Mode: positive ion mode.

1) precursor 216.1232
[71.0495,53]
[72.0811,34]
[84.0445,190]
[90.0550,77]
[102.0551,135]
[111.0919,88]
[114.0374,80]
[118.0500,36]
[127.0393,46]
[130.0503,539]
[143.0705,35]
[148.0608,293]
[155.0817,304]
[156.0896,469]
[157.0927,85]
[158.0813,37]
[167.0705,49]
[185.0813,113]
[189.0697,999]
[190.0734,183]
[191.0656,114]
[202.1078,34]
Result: Ion C10H18NO4+, likely [M+H]+ of C10H17NO4; structure open. Much of the strong signal is not assigned to this ion. It comes off at 0.7 min.

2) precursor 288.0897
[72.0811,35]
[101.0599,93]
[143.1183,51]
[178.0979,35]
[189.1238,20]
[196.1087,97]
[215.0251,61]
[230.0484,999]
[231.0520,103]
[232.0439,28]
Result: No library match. Tentative formulas, best first: C15H15ClN3O+, score 0.59; C14H15N3O2P+, score 0.11; C12H18NO5S+, score 0.08. Top candidate: [M+H]+ of C15H14ClN3O. It comes off at 0.9 min.

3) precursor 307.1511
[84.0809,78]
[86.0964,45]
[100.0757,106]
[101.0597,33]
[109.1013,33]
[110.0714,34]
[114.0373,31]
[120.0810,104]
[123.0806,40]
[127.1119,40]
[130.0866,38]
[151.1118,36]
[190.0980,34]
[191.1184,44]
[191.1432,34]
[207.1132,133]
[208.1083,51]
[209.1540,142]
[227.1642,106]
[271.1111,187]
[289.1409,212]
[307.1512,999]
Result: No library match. No formula scored well. Neutral losses: H2O to 289.1409. Small ions: 151.1118 C10H15O+, 130.0866 C6H12NO2+, 127.1119 C8H15O+, 123.0806 C8H11O+, 110.0714 C5H8N3+, 109.1013 C8H13+, 101.0597 C5H9O2+, 100.0757 C5H10NO+, 86.0964 C5H12N+, 84.0809 C5H10N+. It comes off at 1.1 min.

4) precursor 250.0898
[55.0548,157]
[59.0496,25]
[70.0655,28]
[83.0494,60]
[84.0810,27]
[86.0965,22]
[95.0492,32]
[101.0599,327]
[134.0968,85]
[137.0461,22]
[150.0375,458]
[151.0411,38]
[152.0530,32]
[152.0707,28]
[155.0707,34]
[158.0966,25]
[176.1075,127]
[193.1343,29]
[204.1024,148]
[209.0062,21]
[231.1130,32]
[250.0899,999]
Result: Ion C13H16NO2S+, likely [M]+ of C13H16NO2S; structure open. Confidence 0.83. It comes off at 1.2 min.
Peak assignments: 250.0899: C13H16NO2S+ (precursor) | 204.1024: C12H14NO2+ | 176.1075: C11H14NO+ | 158.0966: C11H12N+ | 152.0707: C8H10NO2+ | 152.0530: C8H10NS+ | 150.0375: C8H8NS+ | 134.0968: C9H12N+ | 101.0599: C5H9O2+ | 95.0492: C6H7O+ | 86.0965: C5H12N+ | 84.0810: C5H10N+ | 83.0494: C5H7O+ | 70.0655: C4H8N+ | 59.0496: C3H7O+ | 55.0548: C4H7+
Possible structures for C13H16NO2S [M]+ (probability): 5-(2-methyl-1,3-benzothiazol-3-ium-3-yl)pentanoic acid, Cc1sc2ccccc2[n+]1CCCCC(=O)O, p=0.48 | other, p=0.52

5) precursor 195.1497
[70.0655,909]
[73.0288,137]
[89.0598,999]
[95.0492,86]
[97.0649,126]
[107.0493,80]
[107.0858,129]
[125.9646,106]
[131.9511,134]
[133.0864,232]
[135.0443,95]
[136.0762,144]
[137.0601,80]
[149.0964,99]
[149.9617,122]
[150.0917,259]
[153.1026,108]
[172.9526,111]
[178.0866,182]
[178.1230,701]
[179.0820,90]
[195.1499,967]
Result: Tentative composition C11H19N2O+. The call may need more than this one scan. Confidence 0.83. It comes off at 1.3 min.
Peak assignments: 195.1499: C11H19N2O+ (precursor) | 178.1230: C11H16NO+ | 153.1026: C8H13N2O+ | 150.0917: C9H12NO+ | 149.0964: C10H13O+ | 136.0762: C8H10NO+ | 107.0858: C8H11+ | 107.0493: C7H7O+ | 97.0649: C6H9O+ | 95.0492: C6H7O+ | 70.0655: C4H8N+

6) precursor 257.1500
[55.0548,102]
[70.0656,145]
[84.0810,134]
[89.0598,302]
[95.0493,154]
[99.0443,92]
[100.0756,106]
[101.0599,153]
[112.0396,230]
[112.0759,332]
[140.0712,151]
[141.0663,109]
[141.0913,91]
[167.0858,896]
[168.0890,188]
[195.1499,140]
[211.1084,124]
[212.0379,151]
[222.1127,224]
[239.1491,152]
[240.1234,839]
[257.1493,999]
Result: Tentative composition C12H21N2O4+. Another ion of the same compound would help confirm this. Confidence 0.80. It comes off at 1.4 min.
Peak assignments: 257.1493: C12H21N2O4+ (precursor) | 240.1234: C12H18NO4+ | 222.1127: C12H16NO3+ | 211.1084: C10H15N2O3+ | 195.1499: C11H19N2O+ | 141.0913: C8H13O2+ | 141.0663: C6H9N2O2+ | 140.0712: C7H10NO2+ | 112.0759: C6H10NO+ | 112.0396: C5H6NO2+ | 101.0599: C5H9O2+ | 100.0756: C5H10NO+ | 99.0443: C5H7O2+ | 95.0493: C6H7O+ | 89.0598: C4H9O2+ | 84.0810: C5H10N+ | 70.0656: C4H8N+ | 55.0548: C4H7+

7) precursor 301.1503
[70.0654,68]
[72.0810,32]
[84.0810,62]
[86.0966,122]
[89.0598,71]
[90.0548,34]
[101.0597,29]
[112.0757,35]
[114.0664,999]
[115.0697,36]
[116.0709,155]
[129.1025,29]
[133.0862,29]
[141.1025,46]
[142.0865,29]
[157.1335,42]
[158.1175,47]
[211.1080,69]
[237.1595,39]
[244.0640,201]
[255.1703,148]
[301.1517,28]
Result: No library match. Tentative formulas, best first: C12H21N4O5+, score 0.40. Small ions: 116.0709 C5H10NO2+, 114.0664 C4H8N3O+, 89.0598 C4H9O2+, 86.0966 C5H12N+, 84.0810 C5H10N+, 70.0654 C4H8N+. It comes off at 1.4 min.

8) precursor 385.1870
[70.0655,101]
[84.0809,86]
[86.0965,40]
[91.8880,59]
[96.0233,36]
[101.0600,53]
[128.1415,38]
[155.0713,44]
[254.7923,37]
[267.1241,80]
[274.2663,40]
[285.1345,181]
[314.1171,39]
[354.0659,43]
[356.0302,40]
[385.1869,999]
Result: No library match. Tentative formulas, best first: C20H25N4O4+, score 0.32. Small ions: 101.0600 C5H9O2+, 86.0965 C5H12N+, 84.0809 C5H10N+, 70.0655 C4H8N+. It comes off at 1.6 min.

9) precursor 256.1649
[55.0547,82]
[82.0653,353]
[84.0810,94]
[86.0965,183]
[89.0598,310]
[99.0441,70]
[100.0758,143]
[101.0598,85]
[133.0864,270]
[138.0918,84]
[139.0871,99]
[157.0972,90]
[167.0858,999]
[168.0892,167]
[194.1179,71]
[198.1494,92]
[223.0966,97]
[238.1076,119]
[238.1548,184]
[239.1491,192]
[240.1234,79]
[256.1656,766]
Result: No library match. No formula scored well. Neutral losses: H2O to 238.1548. Small ions: 157.0972 C7H13N2O2+, 139.0871 C7H11N2O+, 138.0918 C8H12NO+, 133.0864 C6H13O3+, 101.0598 C5H9O2+, 100.0758 C5H10NO+, 99.0441 C5H7O2+, 89.0598 C4H9O2+, 86.0965 C5H12N+, 84.0810 C5H10N+, 82.0653 C5H8N+, 55.0547 C4H7+. It comes off at 1.8 min.

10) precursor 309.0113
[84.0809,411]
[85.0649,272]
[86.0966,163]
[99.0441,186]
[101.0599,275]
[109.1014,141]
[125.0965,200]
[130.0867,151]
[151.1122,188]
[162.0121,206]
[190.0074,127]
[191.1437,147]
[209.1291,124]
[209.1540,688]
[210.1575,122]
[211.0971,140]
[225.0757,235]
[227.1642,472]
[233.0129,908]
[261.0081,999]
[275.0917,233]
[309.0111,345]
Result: Tentative composition C11H9N4O3S2+. Another ion of the same compound would help confirm this. It comes off at 1.9 min.

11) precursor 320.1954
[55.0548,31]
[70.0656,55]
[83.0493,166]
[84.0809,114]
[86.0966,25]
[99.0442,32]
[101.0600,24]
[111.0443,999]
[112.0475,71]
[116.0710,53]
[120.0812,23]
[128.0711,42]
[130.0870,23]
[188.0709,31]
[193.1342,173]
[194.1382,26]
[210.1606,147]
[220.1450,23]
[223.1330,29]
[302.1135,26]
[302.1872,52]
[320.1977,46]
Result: Tentative composition C17H26N3O3+. Confidence 0.65. It comes off at 1.9 min.
Peak assignments: 320.1977: C17H26N3O3+ (precursor) | 302.1872: C17H24N3O2+ | 210.1606: C11H20N3O+ | 193.1342: C11H17N2O+ | 128.0711: C6H10NO2+ | 116.0710: C5H10NO2+ | 111.0443: C6H7O2+ | 84.0809: C5H10N+ | 83.0493: C5H7O+ | 70.0656: C4H8N+

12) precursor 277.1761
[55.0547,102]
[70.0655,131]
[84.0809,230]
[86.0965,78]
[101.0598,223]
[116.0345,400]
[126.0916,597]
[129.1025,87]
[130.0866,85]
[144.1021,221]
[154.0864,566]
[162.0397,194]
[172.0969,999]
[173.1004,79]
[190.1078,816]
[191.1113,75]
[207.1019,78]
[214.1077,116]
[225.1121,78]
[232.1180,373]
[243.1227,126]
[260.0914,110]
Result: Tentative composition C12H25N2O5+. Confidence 0.69. It comes off at 2.0 min.
Peak assignments: 232.1180: C10H18NO5+ | 214.1077: C10H16NO4+ | 190.1078: C8H16NO4+ | 172.0969: C8H14NO3+ | 162.0397: C5H8NO5+ | 144.1021: C7H14NO2+ | 130.0866: C6H12NO2+ | 129.1025: C6H13N2O+ | 126.0916: C7H12NO+ | 116.0345: C4H6NO3+ | 101.0598: C5H9O2+ | 86.0965: C5H12N+ | 84.0809: C5H10N+ | 70.0655: C4H8N+ | 55.0547: C4H7+
Possible structures for C12H21NO5 [M+NH4]+ (probability): Celgosivir, CCCC(=O)OC1CN2CCC(O)C2C(O)C1O, p=0.10 | other, p=0.90

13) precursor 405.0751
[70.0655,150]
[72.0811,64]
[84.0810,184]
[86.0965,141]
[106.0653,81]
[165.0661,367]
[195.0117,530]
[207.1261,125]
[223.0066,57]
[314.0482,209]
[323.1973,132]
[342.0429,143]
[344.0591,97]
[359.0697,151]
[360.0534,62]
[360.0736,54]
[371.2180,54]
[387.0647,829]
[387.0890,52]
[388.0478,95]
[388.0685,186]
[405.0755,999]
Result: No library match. Tentative formulas, best first: C18H17N2O7S+, score 0.72; C12H18N2NaO12+, score 0.27. Top candidate: [M+H]+ of C18H16N2O7S. Assuming C18H17N2O7S+: fragment formulas: 387.0647 C18H15N2O6S+, 360.0534 C17H14NO6S+, 359.0697 C17H15N2O5S+, 344.0591 C17H14NO5S+, 342.0429 C17H12NO5S+, 314.0482 C16H12NO4S+, 223.0066 C10H7O4S+, 195.0117 C9H7O3S+, 165.0661 C8H9N2O2+, 106.0653 C7H8N+, 84.0810 C5H10N+, 72.0811 C4H10N+, 70.0655 C4H8N+. Neutral losses: NH3 to 388.0478, H2O to 387.0647, CH2O2 to 359.0697. It comes off at 2.0 min.

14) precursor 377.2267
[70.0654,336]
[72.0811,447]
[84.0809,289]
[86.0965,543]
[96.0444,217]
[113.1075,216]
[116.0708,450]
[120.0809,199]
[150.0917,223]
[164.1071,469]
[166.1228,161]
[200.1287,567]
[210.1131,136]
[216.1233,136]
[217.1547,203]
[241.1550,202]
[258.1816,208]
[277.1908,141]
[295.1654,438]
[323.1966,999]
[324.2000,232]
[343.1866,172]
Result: Ion C17H33N2O7+, likely [M+H]+ of C17H32N2O7; structure open. Confidence 0.84. It comes off at 2.1 min.
Peak assignments: 343.1866: C16H27N2O6+ | 323.1966: C17H27N2O4+ | 295.1654: C15H23N2O4+ | 277.1908: C16H25N2O2+ | 241.1550: C12H21N2O3+ | 217.1547: C10H21N2O3+ | 216.1233: C10H18NO4+ | 200.1287: C10H18NO3+ | 166.1228: C10H16NO+ | 164.1071: C10H14NO+ | 150.0917: C9H12NO+ | 120.0809: C8H10N+ | 116.0708: C5H10NO2+ | 113.1075: C6H13N2+ | 96.0444: C5H6NO+ | 86.0965: C5H12N+ | 84.0809: C5H10N+ | 72.0811: C4H10N+ | 70.0654: C4H8N+

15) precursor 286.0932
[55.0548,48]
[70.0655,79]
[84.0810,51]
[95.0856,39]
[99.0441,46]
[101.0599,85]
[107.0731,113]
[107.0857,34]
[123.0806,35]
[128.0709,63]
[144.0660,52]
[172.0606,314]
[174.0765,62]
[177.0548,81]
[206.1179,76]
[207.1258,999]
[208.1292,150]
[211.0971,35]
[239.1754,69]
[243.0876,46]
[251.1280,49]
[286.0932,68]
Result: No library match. No formula scored well. Small ions: 174.0765 C7H12NO4+, 172.0606 C7H10NO4+, 144.0660 C6H10NO3+, 128.0709 C6H10NO2+, 101.0599 C5H9O2+, 84.0810 C5H10N+, 70.0655 C4H8N+. It comes off at 2.6 min.

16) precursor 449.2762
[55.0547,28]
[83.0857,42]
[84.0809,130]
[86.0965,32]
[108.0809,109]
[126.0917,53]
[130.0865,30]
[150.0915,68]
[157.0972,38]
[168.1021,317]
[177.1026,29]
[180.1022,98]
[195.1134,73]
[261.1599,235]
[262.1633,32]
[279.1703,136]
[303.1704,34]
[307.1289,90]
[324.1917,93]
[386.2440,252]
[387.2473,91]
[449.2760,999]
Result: Tentative composition C23H37N4O5+. The call may need more than this one scan. Confidence 0.56. It comes off at 2.7 min.
Peak assignments: 449.2760: C23H37N4O5+ (precursor) | 386.2440: C22H32N3O3+ | 324.1917: C16H26N3O4+ | 307.1289: C15H19N2O5+ | 303.1704: C17H23N2O3+ | 279.1703: C15H23N2O3+ | 261.1599: C15H21N2O2+ | 195.1134: C10H15N2O2+ | 180.1022: C10H14NO2+ | 177.1026: C10H13N2O+ | 168.1021: C9H14NO2+ | 157.0972: C7H13N2O2+ | 150.0915: C9H12NO+ | 130.0865: C6H12NO2+ | 126.0917: C7H12NO+ | 108.0809: C7H10N+ | 86.0965: C5H12N+ | 84.0809: C5H10N+ | 83.0857: C6H11+ | 55.0547: C4H7+

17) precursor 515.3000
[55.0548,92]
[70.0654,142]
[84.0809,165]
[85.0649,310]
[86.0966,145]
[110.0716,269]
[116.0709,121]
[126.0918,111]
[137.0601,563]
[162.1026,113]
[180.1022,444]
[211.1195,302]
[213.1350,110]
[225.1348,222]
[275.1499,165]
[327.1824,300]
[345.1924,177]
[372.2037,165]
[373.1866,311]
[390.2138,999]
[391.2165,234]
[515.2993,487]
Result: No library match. No formula scored well. Small ions: 162.1026 C9H12N3+, 137.0601 C8H9O2+, 126.0918 C7H12NO+, 116.0709 C5H10NO2+, 110.0716 C5H8N3+, 86.0966 C5H12N+, 85.0649 C5H9O+, 84.0809 C5H10N+, 70.0654 C4H8N+, 55.0548 C4H7+. It comes off at 2.9 min.

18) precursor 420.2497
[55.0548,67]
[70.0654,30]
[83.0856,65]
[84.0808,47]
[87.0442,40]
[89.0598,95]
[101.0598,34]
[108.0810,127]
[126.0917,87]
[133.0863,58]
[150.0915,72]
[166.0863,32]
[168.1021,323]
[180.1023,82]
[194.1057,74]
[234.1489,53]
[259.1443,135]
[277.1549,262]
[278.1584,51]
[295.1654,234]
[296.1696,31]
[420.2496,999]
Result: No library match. Tentative formulas, best first: C22H34N3O5+, score 0.69. Top candidate: [M+H]+ of C22H33N3O5. Assuming C22H34N3O5+: peaks explained: 295.1654 C15H23N2O4+, 277.1549 C15H21N2O3+, 259.1443 C15H19N2O2+, 234.1489 C14H20NO2+, 180.1023 C10H14NO2+, 168.1021 C9H14NO2+, 166.0863 C9H12NO2+, 150.0915 C9H12NO+, 126.0917 C7H12NO+, 108.0810 C7H10N+, 101.0598 C5H9O2+, 87.0442 C4H7O2+, 84.0808 C5H10N+, 83.0856 C6H11+, 70.0654 C4H8N+, 55.0548 C4H7+. It comes off at 3.0 min.

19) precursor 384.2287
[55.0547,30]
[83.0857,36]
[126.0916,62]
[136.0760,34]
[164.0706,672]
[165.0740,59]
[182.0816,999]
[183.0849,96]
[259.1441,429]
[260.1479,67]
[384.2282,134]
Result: Tentative composition C22H30N3O3+. Confidence 0.51. It comes off at 3.1 min.
Peak assignments: 384.2282: C22H30N3O3+ (precursor) | 259.1441: C15H19N2O2+ | 182.0816: C9H12NO3+ | 164.0706: C9H10NO2+ | 126.0916: C7H12NO+

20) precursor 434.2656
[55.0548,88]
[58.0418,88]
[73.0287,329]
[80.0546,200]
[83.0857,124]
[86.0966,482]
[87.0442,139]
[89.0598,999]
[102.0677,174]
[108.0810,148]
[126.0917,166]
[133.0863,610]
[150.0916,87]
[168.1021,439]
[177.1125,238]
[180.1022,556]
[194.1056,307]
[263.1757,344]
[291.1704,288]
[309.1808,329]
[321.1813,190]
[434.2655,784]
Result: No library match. Tentative formulas, best first: C23H36N3O5+, score 0.86. Top candidate: [M+H]+ of C23H35N3O5. Assuming C23H36N3O5+: main product ions: 321.1813 C17H25N2O4+, 309.1808 C16H25N2O4+, 291.1704 C16H23N2O3+, 263.1757 C15H23N2O2+, 180.1022 C10H14NO2+, 168.1021 C9H14NO2+, 150.0916 C9H12NO+, 126.0917 C7H12NO+, 108.0810 C7H10N+, 87.0442 C4H7O2+, 86.0966 C5H12N+, 83.0857 C6H11+, 73.0287 C3H5O2+, 55.0548 C4H7+. It comes off at 3.3 min.

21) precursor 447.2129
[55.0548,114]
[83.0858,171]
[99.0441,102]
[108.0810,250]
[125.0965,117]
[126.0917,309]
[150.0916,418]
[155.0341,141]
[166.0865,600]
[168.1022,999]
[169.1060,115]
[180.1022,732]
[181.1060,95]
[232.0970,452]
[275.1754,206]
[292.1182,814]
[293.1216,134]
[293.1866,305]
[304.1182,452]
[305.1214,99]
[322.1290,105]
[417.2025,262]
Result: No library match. Tentative formulas, best first: C23H31N2O7+, score 0.74. Assuming C23H31N2O7+: fragment formulas: 417.2025 C22H29N2O6+, 322.1290 C16H20NO6+, 304.1182 C16H18NO5+, 293.1866 C16H25N2O3+, 292.1182 C15H18NO5+, 275.1754 C16H23N2O2+, 232.0970 C13H14NO3+, 180.1022 C10H14NO2+, 168.1022 C9H14NO2+, 166.0865 C9H12NO2+, 155.0341 C7H7O4+, 150.0916 C9H12NO+, 126.0917 C7H12NO+, 125.0965 C8H13O+, 108.0810 C7H10N+, 99.0441 C5H7O2+, 83.0858 C6H11+, 55.0548 C4H7+. Neutral losses: CH2O to 417.2025. It comes off at 3.3 min.

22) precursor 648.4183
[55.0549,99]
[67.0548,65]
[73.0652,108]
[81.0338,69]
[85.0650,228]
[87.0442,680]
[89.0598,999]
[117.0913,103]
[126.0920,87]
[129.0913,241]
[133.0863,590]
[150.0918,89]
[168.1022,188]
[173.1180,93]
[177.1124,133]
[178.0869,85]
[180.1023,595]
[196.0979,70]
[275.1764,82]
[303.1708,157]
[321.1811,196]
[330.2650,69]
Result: Tentative composition C29H62NO14+. This scan alone may not settle the call. Confidence 0.81. It comes off at 3.3 min.
Peak assignments: 330.2650: C18H36NO4+ | 196.0979: C10H14NO3+ | 180.1023: C10H14NO2+ | 178.0869: C10H12NO2+ | 177.1124: C8H17O4+ | 173.1180: C9H17O3+ | 168.1022: C9H14NO2+ | 150.0918: C9H12NO+ | 133.0863: C6H13O3+ | 129.0913: C7H13O2+ | 117.0913: C6H13O2+ | 89.0598: C4H9O2+ | 87.0442: C4H7O2+ | 85.0650: C5H9O+ | 81.0338: C5H5O+ | 73.0652: C4H9O+ | 67.0548: C5H7+ | 55.0549: C4H7+

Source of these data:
Sample origin: Homo sapiens
Mass spectrometer: Q Exactive
Study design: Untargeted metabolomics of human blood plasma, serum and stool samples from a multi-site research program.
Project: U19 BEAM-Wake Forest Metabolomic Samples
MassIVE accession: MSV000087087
